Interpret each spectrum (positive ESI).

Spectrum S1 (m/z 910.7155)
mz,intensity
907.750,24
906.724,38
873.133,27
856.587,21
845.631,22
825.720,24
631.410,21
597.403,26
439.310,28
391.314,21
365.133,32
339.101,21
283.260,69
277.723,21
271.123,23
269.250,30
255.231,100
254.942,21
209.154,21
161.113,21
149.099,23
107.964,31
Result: Ion formula probably C56H96NO8+. Another ion of the same compound would help confirm this. Eluted at 9.3 min.
Peak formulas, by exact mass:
m/z 209.154 C13H21O2+
m/z 255.231 C16H31O2+
m/z 283.260 C18H35O2+
m/z 339.101 C23H15O3+
m/z 391.314 C25H43O3+
m/z 631.410 C37H59O8+

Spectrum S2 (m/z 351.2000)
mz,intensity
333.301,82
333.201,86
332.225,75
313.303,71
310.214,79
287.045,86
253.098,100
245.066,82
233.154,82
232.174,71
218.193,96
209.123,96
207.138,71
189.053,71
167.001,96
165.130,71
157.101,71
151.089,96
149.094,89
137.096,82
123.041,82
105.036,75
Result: Ion formula probably C16H31O8+. Another ion of the same compound would help confirm this. Eluted at 4.4 min.

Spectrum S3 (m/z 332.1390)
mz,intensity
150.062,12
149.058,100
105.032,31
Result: Ion formula probably C17H19FN3O3+. The call may need more than this one scan. Eluted at 2.3 min.

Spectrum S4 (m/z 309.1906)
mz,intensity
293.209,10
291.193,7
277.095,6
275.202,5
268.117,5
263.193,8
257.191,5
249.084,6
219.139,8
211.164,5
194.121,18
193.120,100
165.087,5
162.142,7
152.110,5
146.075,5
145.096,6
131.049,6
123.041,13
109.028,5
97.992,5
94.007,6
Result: Ion formula probably C14H29O7+. The call may need more than this one scan. Eluted at 5.7 min.
Peak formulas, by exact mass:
m/z 109.028 C6H5O2+
m/z 131.049 C9H7O+
m/z 193.120 C12H17O2+
m/z 219.139 C14H19O2+ loss of H10O5

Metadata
Source: Homo sapiens
MS platform: maXis
This injection: material: skin swab
Dataset: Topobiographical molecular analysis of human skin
